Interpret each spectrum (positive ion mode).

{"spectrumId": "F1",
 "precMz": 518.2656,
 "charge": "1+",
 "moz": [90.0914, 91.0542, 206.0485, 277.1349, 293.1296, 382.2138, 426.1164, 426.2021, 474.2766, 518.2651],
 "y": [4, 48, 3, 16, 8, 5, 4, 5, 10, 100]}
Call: Tentative formulas, best first: C28H41NO6P+ (score 0.49, explains 91%). Precursor loses CO2 to 474.2766. Small ions: 91.0542 C7H7+, 90.0914 C4H12NO+. Possible markers: 91.0542 (benzyl or tropylium). It comes off at 260 s.

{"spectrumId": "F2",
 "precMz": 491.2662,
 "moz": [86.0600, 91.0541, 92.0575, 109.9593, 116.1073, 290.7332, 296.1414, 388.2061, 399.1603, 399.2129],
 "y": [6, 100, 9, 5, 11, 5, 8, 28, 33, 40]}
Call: Small ions: 116.1073 C6H14NO+, 91.0541 C7H7+, 86.0600 C4H8NO+. Possible markers: 91.0541 (benzyl or tropylium). It comes off at 276 s.

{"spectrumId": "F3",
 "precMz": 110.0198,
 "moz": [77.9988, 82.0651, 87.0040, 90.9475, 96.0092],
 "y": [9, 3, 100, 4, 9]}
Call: Probably not a sample metabolite as such: magnesium adduct ion, MgC2H4N3O+. This scan alone may not settle the call. Estimated probability 0.90. It comes off at 290 s.

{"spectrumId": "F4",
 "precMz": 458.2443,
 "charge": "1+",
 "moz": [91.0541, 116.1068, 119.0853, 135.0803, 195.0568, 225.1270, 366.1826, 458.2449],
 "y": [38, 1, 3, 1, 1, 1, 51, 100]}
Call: Tentative formulas, best first: C26H37NO4P+ (score 0.40, explains 100%). Small ions: 119.0853 C9H11+, 91.0541 C7H7+. Possible markers: 91.0541 (benzyl or tropylium). It comes off at 267 s.

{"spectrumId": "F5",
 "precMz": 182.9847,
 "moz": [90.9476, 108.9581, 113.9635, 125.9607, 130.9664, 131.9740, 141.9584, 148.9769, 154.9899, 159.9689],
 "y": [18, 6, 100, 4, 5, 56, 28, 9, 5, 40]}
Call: Reads as inorganic or metal-containing ion. Estimated probability 0.80. It comes off at 265 s.

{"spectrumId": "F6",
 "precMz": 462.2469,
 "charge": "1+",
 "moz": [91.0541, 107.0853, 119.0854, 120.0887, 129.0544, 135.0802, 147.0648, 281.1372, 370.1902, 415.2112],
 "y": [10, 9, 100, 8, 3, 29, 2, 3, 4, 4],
 "annotation": ["C7H7+", "C8H11+", "C9H11+", "", "", "C9H11O+", "", "", "", "C24H31O6+ loss of CH5NO"]}
Call: Tentative composition C25H36NO7+. Another ion of the same compound would help confirm this. Estimated probability 0.77. It comes off at 268 s.

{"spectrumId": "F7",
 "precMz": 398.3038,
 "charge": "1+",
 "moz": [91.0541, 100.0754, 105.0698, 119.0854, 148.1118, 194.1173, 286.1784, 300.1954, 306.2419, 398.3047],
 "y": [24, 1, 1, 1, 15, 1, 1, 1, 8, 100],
 "annotation": ["C7H7+", "", "C8H9+", "", "C10H14N+", "", "", "C19H26NO2+ loss of C7H14", "C19H32NO2+ loss of C7H8", "C26H40NO2+ precursor"]}
Call: Likely formula C26H40NO2 ([M]+, ion C26H40NO2+). Class: Benzene and substituted derivatives. Estimated probability 0.74. It comes off at 286 s.
Ranked candidates for C26H40NO2 [M]+: CC(C)CC(C)(C)c1ccc(OCCOCC[N+](C)(C)Cc2ccccc2)cc1, p=0.24 | none of these, p=0.76

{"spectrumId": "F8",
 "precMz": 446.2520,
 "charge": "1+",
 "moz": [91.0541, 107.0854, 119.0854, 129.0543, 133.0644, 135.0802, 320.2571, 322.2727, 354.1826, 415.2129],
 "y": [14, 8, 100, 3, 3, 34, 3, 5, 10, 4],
 "annotation": ["C7H7+", "C8H11+", "C9H11+", "", "", "C9H11O+", "", "", "C22H26O4+•", ""]}
Call: Likely formula C25H32O6 ([M+NH4]+, ion C25H36NO6+). Estimated probability 0.90. It comes off at 257 s.
Ranked candidates for C25H32O6 [M+NH4]+: Cc1ccc(C2OC(C(O)CO)C3OC(c4ccc(C)c(C)c4)OC(C)C3O2)cc1C, p=0.13 | Cc1ccc(C2OC3COC(c4ccc(C(C)C)cc4)OC3C(C(O)CO)O2)cc1C, p=0.09 | Cc1ccc(C2OCC3OC(c4ccc(C(C)C)cc4)OC(C(O)CO)C3O2)cc1C, p=0.05 | none of these, p=0.73

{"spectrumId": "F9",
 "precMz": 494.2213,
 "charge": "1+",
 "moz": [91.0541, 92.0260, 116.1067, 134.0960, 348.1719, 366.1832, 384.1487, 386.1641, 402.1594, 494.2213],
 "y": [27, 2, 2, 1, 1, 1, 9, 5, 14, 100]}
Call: Tentative formulas, best first: C25H38NO5P2+ (score 0.24, explains 100%). Small ions: 116.1067 C6H14NO+, 91.0541 C7H7+. Possible markers: 91.0541 (benzyl or tropylium). It comes off at 262 s.

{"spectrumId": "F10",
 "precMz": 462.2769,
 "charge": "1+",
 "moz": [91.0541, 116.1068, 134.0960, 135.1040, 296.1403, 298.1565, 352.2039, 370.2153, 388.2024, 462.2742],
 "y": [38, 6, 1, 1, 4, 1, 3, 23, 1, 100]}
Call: Tentative formulas, best first: C26H41NO4P+ (score 0.20, explains 94%). Small ions: 116.1068 C6H14NO+, 91.0541 C7H7+. Possible markers: 91.0541 (benzyl or tropylium). It comes off at 260 s.

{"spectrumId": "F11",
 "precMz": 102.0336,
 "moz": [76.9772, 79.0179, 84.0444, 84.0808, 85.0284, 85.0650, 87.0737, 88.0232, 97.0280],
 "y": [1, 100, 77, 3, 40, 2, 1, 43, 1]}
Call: Unassigned. It comes off at 268 s.

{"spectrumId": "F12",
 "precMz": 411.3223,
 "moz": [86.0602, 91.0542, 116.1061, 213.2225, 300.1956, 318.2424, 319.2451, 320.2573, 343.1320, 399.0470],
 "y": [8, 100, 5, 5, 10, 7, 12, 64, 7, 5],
 "annotation": ["C4H8NO+", "C7H7+", "C6H14NO+", "", "", "C20H32NO2+ loss of C3H11NO2", "", "C20H34NO2+ loss of C3H9NO2", "", ""]}
Call: Tentative composition C23H43N2O4+. This scan alone may not settle the call. Estimated probability 0.68. It comes off at 289 s.

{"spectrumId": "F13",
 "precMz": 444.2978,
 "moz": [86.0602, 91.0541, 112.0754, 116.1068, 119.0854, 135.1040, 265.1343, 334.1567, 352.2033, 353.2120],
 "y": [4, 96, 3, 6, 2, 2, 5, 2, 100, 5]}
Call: Tentative formulas, best first: C27H39N3NaO+ (score 0.10, explains 93%). Small ions: 116.1068 C6H14NO+, 91.0541 C7H7+. Possible markers: 91.0541 (benzyl or tropylium). It comes off at 303 s.

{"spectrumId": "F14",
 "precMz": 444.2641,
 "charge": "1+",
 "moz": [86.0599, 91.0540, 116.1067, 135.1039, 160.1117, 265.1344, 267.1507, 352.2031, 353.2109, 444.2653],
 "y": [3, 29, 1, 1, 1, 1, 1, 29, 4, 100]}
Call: Tentative formulas, best first: C28H34N3O2+ (score 0.84, explains 93%). If right, neutral C28H33N3O2, [M+H]+. Under C28H34N3O2+: assigned ions: 352.2031 C21H26N3O2+, 116.1067 C6H14NO+, 91.0540 C7H7+, 86.0599 C4H8NO+. It comes off at 296 s.

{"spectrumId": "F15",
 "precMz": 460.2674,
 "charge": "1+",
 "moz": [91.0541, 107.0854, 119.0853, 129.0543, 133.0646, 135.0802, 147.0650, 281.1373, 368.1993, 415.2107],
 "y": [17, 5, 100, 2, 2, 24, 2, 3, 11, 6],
 "annotation": ["C7H7+", "C8H11+", "C9H11+", "", "", "C9H11O+", "", "", "", "C23H28N4NaO2+ loss of C2H7N"]}
Call: Tentatively N=C(N)c1ccc(OCCCC2CCN(CCCOc3ccc(C(=N)N)cc3)CC2)cc1 (C25H35N5O2, [M+Na]+). This scan alone may not settle the call. Estimated probability 0.61. It comes off at 270 s.
Ranked candidates for C25H35N5O2 [M+Na]+: N=C(N)c1ccc(OCCCC2CCN(CCCOc3ccc(C(=N)N)cc3)CC2)cc1, p=0.61 | none of these, p=0.39

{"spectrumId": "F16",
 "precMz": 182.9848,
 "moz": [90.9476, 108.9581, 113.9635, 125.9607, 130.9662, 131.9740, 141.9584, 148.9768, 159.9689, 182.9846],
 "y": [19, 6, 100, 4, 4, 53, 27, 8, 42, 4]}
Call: Reads as inorganic or metal-containing ion. Estimated probability 0.80. It comes off at 295 s.

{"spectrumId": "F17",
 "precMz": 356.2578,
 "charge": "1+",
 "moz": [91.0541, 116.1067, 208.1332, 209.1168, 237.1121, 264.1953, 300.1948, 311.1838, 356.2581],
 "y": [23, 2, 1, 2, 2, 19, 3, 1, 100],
 "annotation": ["C7H7+", "C6H14NO+", "", "", "", "C16H26NO2+ loss of C7H8", "C19H26NO2+ loss of C4H8", "", "C23H34NO2+ precursor"]}
Call: Tentative composition C23H34NO2+. Class: Benzene and substituted derivatives. Estimated probability 0.77. It comes off at 250 s.
Ranked candidates for C23H34NO2 [M]+: CC(C)(C)c1ccc(OCCOCC[N+](C)(C)Cc2ccccc2)cc1, p=0.19 | none of these, p=0.81

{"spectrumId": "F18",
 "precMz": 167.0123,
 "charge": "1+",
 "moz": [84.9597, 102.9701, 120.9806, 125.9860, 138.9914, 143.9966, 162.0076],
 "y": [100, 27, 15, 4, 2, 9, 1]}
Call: Reads as inorganic or metal-containing ion. Estimated probability 0.80. It comes off at 274 s.

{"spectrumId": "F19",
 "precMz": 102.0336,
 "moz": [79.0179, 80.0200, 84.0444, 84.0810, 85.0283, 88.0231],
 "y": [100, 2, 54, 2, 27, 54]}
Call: No confident match or formula. It comes off at 302 s.

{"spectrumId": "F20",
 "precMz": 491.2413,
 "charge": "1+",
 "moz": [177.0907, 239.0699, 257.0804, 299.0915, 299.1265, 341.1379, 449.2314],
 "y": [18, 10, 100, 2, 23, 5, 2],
 "annotation": ["C11H13O2+", "C15H11O3+", "C15H13O4+", "", "C18H19O4+ loss of C12H16O2", "C20H21O5+ loss of C10H14O", ""]}
Call: Likely formula C30H34O6 ([M+H]+, ion C30H35O6+). Estimated probability 0.76. It comes off at 308 s.

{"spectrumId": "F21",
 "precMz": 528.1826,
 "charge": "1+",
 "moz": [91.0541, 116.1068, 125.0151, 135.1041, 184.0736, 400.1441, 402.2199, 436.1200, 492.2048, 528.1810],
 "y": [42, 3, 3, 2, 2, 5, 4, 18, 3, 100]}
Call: Small ions: 116.1068 C6H14NO+, 91.0541 C7H7+. Possible markers: 91.0541 (benzyl or tropylium). It comes off at 273 s.

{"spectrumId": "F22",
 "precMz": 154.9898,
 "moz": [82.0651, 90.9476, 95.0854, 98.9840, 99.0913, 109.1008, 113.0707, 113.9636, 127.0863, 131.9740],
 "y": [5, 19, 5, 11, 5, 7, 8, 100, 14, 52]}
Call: Reads as inorganic or metal-containing ion. Estimated probability 0.80. It comes off at 251 s.

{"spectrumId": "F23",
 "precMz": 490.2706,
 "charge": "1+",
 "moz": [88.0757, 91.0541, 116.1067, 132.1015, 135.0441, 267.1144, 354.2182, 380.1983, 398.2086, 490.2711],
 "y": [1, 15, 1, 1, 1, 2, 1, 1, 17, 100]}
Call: Tentative formulas, best first: C27H41NO5P+ (score 0.44, explains 100%). Small ions: 116.1067 C6H14NO+, 91.0541 C7H7+. Possible markers: 91.0541 (benzyl or tropylium). It comes off at 280 s.

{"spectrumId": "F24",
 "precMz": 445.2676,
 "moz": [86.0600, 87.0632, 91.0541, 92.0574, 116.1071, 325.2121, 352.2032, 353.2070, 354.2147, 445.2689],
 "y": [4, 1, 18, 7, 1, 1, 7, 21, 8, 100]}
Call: Tentative formulas, best first: C25H37N2O5+ (score 0.13, explains 93%). Small ions: 91.0541 C7H7+, 86.0600 C4H8NO+. Possible markers: 91.0541 (benzyl or tropylium). It comes off at 297 s.

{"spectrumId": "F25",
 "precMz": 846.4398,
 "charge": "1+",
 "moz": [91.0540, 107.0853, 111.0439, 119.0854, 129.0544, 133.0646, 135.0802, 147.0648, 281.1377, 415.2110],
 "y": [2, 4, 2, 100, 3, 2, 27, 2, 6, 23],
 "annotation": ["", "C8H11+", "", "C9H11+", "", "", "C9H11O+", "", "C15H21O5+", "C24H31O6+"]}
Call: Tentative composition C48H64NO12+. Another ion of the same compound would help confirm this. Estimated probability 0.61. It comes off at 270 s.

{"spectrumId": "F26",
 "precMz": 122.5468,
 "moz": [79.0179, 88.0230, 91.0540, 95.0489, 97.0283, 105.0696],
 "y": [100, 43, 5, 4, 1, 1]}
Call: Unassigned. It comes off at 252 s.

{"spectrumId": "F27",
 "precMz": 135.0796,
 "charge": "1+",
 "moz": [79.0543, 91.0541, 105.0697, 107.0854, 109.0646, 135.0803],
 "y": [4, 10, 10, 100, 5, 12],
 "annotation": ["", "C7H7+ loss of C2H4O", "C8H9+ loss of CH2O", "C8H11+ loss of CO", "C7H9O+ loss of C2H2", "C9H11O+ precursor"]}
Call: Likely formula C9H10O ([M+H]+, ion C9H11O+). Class: Benzene and substituted derivatives. Estimated probability 0.88. It comes off at 267 s.
Ranked candidates for C9H10O [M+H]+: 3,4-Dimethylbenzaldehyde, Cc1ccc(C=O)cc1C, p=0.15 | 2,4-Dimethylbenzaldehyde, Cc1ccc(C=O)c(C)c1, p=0.07 | 3,5-Dimethylbenzaldehyde, Cc1cc(C)cc(C=O)c1, p=0.04 | none of these, p=0.74

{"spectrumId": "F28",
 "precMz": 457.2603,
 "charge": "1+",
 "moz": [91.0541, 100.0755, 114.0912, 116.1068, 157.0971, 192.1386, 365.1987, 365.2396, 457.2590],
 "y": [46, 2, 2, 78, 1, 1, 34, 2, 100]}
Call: Small ions: 116.1068 C6H14NO+, 91.0541 C7H7+. Possible markers: 91.0541 (benzyl or tropylium). It comes off at 250 s.

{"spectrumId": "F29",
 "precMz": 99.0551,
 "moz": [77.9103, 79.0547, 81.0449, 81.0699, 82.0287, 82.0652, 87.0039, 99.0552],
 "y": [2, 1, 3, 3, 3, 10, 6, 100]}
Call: Likely formula C4H6N2O ([M+H]+, ion C4H7N2O+). It comes off at 262 s.

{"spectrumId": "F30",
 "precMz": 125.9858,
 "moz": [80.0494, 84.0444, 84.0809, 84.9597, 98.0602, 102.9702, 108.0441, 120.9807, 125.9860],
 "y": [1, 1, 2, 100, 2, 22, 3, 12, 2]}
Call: Probably not a sample metabolite as such: calcium adduct ion, CaC3H4NO2+. Estimated probability 0.65. It comes off at 259 s.

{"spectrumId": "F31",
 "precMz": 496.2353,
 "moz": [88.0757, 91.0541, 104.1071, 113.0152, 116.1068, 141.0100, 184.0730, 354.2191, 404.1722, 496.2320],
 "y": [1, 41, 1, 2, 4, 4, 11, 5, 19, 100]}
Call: Tentative formulas, best first: C28H35ClN3O3+ (score 0.19, explains 87%). Small ions: 116.1068 C6H14NO+, 91.0541 C7H7+. Possible markers: 91.0541 (benzyl or tropylium). It comes off at 297 s.

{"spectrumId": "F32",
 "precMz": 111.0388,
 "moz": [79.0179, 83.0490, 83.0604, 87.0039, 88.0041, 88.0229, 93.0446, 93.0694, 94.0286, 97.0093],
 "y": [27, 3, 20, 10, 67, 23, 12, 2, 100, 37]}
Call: Not annotated. It comes off at 256 s.

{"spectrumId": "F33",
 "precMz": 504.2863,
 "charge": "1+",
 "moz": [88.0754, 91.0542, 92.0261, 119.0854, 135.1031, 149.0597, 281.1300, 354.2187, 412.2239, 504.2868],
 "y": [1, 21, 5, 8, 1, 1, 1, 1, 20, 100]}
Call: Tentative formulas, best first: C28H43NO5P+ (score 0.37, explains 92%). Small ions: 119.0854 C9H11+, 91.0542 C7H7+. Possible markers: 91.0542 (benzyl or tropylium). It comes off at 281 s.

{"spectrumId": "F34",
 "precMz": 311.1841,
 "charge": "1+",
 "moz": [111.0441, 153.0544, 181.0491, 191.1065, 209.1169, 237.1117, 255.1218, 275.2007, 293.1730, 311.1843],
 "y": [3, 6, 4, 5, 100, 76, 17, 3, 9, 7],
 "annotation": ["", "C8H9O3+ loss of C9H18O2", "C9H9O4+ loss of C8H18O", "C12H15O2+ loss of C5H12O3", "C12H17O3+ loss of C5H10O2", "C13H17O4+ loss of C4H10O", "C13H19O5+ loss of C4H8", "", "", "C17H27O5+ precursor"]}
Call: Likely formula C17H26O5 ([M+H]+, ion C17H27O5+). Estimated probability 0.83. It comes off at 252 s.

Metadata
Organism: Homo sapiens
Mass spectrometer: Q Exactive
Study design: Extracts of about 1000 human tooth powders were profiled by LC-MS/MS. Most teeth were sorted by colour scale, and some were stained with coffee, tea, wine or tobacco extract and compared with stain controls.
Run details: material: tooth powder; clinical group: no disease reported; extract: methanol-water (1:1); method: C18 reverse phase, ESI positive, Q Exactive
Project: phase2 1000 teeth
Tags: Teeth, Stains
